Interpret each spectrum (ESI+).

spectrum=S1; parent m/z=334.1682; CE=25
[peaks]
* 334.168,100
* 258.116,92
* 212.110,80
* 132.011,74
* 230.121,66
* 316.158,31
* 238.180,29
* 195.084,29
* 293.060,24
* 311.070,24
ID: Ion C15H28NO5S+, likely [M+H]+ of C15H27NO5S; structure open.

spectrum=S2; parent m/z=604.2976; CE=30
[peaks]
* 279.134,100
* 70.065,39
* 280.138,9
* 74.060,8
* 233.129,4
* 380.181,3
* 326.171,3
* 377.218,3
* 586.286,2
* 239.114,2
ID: Ion C29H42N5O9+, likely [M+H]+ of C29H41N5O9; structure open.

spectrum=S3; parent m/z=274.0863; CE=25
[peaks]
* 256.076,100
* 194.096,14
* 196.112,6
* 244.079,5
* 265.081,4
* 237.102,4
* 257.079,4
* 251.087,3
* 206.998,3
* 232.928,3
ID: Ion formula probably C18H12NO2+.

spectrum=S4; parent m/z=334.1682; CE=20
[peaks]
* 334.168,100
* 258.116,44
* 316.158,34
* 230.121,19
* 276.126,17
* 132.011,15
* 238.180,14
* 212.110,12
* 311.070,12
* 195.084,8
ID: Ion C15H28NO5S+, likely [M+H]+ of C15H27NO5S; structure open.

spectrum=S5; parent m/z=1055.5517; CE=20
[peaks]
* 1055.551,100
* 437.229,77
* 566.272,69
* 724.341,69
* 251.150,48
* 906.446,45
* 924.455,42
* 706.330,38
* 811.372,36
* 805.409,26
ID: Ion formula probably C49H75N12O14+. This scan alone may not settle the call.

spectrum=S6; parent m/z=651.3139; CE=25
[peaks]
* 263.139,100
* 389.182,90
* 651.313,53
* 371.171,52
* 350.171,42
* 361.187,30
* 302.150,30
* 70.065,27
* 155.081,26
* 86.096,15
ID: [M+H]+ of C33H42N6O8; probably O=C(CNC(=O)C1CCCN1)NC(Cc1ccccc1)C(=O)NC(CO)C(=O)N1CCCC1C(=O)NC(Cc1ccccc1)C(=O)O or a near isomer. Likely class: Polypeptides.
Possible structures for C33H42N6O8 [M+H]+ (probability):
O=C(CNC(=O)C1CCCN1)NC(Cc1ccccc1)C(=O)NC(CO)C(=O)N1CCCC1C(=O)NC(Cc1ccccc1)C(=O)O 70%
not listed 30%

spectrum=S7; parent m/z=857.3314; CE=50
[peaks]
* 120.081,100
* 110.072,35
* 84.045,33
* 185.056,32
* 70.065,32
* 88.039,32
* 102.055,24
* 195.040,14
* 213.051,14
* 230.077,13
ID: Ion formula probably C38H49N8O15+. This scan alone may not settle the call.

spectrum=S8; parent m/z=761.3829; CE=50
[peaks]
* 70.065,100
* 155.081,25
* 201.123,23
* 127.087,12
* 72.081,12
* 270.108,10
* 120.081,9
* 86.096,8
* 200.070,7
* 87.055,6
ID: Ion formula probably C35H53N8O11+. This scan alone may not settle the call.

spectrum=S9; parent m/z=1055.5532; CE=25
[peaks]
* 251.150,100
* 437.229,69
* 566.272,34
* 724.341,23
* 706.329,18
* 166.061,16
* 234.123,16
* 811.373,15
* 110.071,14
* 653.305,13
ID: Ion formula probably C49H75N12O14+.

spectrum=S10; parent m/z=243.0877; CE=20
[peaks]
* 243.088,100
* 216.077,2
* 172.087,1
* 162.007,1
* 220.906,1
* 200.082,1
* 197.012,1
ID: Likely lumichrome, Cc1cc2nc3[nH]c(=O)[nH]c(=O)c3nc2cc1C (C12H10N4O2, [M+H]+). Likely class: Pteridines and derivatives.
Possible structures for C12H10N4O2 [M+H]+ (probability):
lumichrome, Cc1cc2nc3[nH]c(=O)[nH]c(=O)c3nc2cc1C 71%
Cc1cc(C)c2nc3c(=O)[nH][nH]c(=O)c3nc2c1 3%
not listed 26%

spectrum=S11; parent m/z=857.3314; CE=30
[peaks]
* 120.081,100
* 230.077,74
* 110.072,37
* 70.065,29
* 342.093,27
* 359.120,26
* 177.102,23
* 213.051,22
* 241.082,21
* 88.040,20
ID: Ion C38H49N8O15+, likely [M+H]+ of C38H48N8O15; structure open. This scan alone may not settle the call.
Possible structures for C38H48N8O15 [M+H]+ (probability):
NC(=O)CC(NC(=O)C(N)CC(=O)O)C(=O)NC(CCC(=O)O)C(=O)NC(CCC(=O)O)C(=O)NCC(=O)NC(Cc1ccccc1)C(=O)NC(Cc1ccccc1)C(=O)O (in silico) 13%
not listed 87%

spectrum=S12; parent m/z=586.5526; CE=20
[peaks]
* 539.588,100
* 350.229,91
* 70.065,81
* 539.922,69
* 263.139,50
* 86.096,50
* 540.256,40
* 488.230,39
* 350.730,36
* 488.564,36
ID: Likely inorganic or metal-containing ion. This scan alone may not settle the call.

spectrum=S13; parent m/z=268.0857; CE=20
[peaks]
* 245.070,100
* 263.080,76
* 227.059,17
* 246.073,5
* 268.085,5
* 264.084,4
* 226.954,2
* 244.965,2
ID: Reads as calcium adduct ion (CaC11H18NO4+). This scan alone may not settle the call.

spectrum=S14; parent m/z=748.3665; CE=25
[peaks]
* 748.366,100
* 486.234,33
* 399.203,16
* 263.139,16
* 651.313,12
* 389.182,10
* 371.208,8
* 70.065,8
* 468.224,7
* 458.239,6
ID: Tentatively O=C(CNC(=O)C1CCCN1C(=O)C1CCCN1)NC(Cc1ccccc1)C(=O)NC(CO)C(=O)N1CCCC1C(=O)NC(Cc1ccccc1)C(=O)O or a related isomer (C38H49N7O9, [M+H]+). Likely class: Polypeptides.
Possible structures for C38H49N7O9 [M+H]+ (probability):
O=C(CNC(=O)C1CCCN1C(=O)C1CCCN1)NC(Cc1ccccc1)C(=O)NC(CO)C(=O)N1CCCC1C(=O)NC(Cc1ccccc1)C(=O)O 29%
not listed 71%

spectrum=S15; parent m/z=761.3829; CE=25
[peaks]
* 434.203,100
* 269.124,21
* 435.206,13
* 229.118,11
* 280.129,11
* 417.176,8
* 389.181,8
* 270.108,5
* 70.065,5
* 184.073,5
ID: Ion formula probably C35H53N8O11+. Likely class: Carboxylic acids and derivatives.
Possible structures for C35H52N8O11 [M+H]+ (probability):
CCC(C)C(NC(=O)C(N)CC(=O)O)C(=O)NC(C(=O)N1CCCC1C(=O)NCC(=O)NC(CC(N)=O)C(=O)NC(Cc1ccccc1)C(=O)O)C(C)C (in silico) 10%
not listed 90%

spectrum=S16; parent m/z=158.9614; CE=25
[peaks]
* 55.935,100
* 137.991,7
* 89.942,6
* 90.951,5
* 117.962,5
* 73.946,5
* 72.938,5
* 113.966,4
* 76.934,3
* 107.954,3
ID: Likely inorganic or metal-containing ion.

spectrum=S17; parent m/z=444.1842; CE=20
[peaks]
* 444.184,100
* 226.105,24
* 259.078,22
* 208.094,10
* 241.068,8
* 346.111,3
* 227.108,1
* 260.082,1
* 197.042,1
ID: Ion formula probably C18H31NNaO10+.

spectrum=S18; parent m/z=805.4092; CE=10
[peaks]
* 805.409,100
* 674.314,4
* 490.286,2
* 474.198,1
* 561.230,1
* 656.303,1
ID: Tentatively CC(C)CC(NC(=O)C(C)NC(=O)C(CO)NC(=O)C(CC(C)C)NC(=O)C(Cc1c[nH]c2ccccc12)NC(=O)C(CCC(=O)O)NC(=O)C(N)CO)C(=O)O or a related isomer (C37H56N8O12, [M+H]+). Likely class: Polypeptides. This scan alone may not settle the call.

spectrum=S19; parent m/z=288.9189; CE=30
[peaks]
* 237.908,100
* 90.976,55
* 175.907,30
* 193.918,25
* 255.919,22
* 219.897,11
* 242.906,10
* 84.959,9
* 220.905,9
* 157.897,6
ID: Likely inorganic or metal-containing ion.

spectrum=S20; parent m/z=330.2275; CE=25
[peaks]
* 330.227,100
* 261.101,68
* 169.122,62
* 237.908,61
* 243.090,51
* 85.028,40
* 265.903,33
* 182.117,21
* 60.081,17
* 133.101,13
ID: Ion formula probably C17H32NO5+.

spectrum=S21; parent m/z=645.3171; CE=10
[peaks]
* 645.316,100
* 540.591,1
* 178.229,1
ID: The ion is C37H45N2O8+. This scan alone may not settle the call.

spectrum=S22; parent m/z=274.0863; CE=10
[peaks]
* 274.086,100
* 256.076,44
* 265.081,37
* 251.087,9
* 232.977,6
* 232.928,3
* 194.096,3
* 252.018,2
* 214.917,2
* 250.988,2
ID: Ion formula probably C18H12NO2+.

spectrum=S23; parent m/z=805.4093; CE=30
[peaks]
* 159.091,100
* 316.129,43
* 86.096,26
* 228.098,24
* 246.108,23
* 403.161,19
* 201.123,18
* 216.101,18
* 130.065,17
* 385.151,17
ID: Tentatively CC(C)CC(NC(=O)C(C)NC(=O)C(CO)NC(=O)C(CC(C)C)NC(=O)C(Cc1c[nH]c2ccccc12)NC(=O)C(CCC(=O)O)NC(=O)C(N)CO)C(=O)O or a related isomer (C37H56N8O12, [M+H]+).

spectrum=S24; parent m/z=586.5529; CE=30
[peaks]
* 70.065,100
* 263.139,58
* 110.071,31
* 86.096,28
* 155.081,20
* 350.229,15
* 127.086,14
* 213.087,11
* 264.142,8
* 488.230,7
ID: Likely inorganic or metal-containing ion. This scan alone may not settle the call.

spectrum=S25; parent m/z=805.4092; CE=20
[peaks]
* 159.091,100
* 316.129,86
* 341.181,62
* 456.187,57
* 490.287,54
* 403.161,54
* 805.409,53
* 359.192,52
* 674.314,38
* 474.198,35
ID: Tentatively CC(C)CC(NC(=O)C(C)NC(=O)C(CO)NC(=O)C(CC(C)C)NC(=O)C(Cc1c[nH]c2ccccc12)NC(=O)C(CCC(=O)O)NC(=O)C(N)CO)C(=O)O or a related isomer (C37H56N8O12, [M+H]+). Likely class: Polypeptides.

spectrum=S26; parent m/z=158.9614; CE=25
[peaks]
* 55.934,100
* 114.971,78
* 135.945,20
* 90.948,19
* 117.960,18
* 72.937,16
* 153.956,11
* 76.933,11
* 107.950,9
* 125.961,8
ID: Likely inorganic or metal-containing ion.

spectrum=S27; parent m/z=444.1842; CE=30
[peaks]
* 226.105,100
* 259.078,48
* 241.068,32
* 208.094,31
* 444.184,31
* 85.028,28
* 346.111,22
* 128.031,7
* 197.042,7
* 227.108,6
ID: Ion C18H31NNaO10+, likely [M+Na]+ of C18H31NO10; structure open.

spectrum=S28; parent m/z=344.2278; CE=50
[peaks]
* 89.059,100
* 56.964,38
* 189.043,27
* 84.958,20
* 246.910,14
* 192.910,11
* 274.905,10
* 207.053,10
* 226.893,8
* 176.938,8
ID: Ion formula probably C14H34NO8+.

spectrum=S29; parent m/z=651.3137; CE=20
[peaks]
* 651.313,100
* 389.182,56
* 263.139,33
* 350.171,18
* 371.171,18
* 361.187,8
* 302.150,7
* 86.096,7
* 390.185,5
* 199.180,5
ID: Tentatively O=C(CNC(=O)C1CCCN1)NC(Cc1ccccc1)C(=O)NC(CO)C(=O)N1CCCC1C(=O)NC(Cc1ccccc1)C(=O)O or a related isomer (C33H42N6O8, [M+H]+). Likely class: Polypeptides.
Possible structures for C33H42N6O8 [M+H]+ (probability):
O=C(CNC(=O)C1CCCN1)NC(Cc1ccccc1)C(=O)NC(CO)C(=O)N1CCCC1C(=O)NC(Cc1ccccc1)C(=O)O 66%
not listed 34%

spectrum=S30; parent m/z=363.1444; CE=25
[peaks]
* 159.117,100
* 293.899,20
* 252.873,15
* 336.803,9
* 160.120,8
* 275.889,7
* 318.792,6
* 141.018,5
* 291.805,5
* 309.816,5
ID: The ion is C19H23O7+. This scan alone may not settle the call.

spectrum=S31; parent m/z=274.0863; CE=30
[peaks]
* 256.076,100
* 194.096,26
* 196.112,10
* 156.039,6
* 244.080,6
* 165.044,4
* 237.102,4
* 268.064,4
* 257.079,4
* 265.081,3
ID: Ion formula probably C18H12NO2+.

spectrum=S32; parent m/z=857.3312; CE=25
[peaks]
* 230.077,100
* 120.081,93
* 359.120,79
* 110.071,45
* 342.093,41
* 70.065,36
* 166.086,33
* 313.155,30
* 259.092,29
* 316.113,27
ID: Ion C38H49N8O15+, likely [M+H]+ of C38H48N8O15; structure open.
Possible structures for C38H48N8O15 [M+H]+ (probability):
NC(=O)CC(NC(=O)C(N)CC(=O)O)C(=O)NC(CCC(=O)O)C(=O)NC(CCC(=O)O)C(=O)NCC(=O)NC(Cc1ccccc1)C(=O)NC(Cc1ccccc1)C(=O)O (in silico) 19%
not listed 81%

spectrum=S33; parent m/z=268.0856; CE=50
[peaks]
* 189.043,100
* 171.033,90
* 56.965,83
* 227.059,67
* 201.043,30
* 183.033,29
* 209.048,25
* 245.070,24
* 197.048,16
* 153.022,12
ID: Reads as calcium adduct ion (CaC11H18NO4+).

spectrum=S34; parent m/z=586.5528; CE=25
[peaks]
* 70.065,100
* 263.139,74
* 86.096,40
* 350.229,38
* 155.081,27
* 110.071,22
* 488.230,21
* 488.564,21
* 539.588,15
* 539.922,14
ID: Likely inorganic or metal-containing ion. This scan alone may not settle the call.

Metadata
Species named by the depositors: Homo sapiens
Project: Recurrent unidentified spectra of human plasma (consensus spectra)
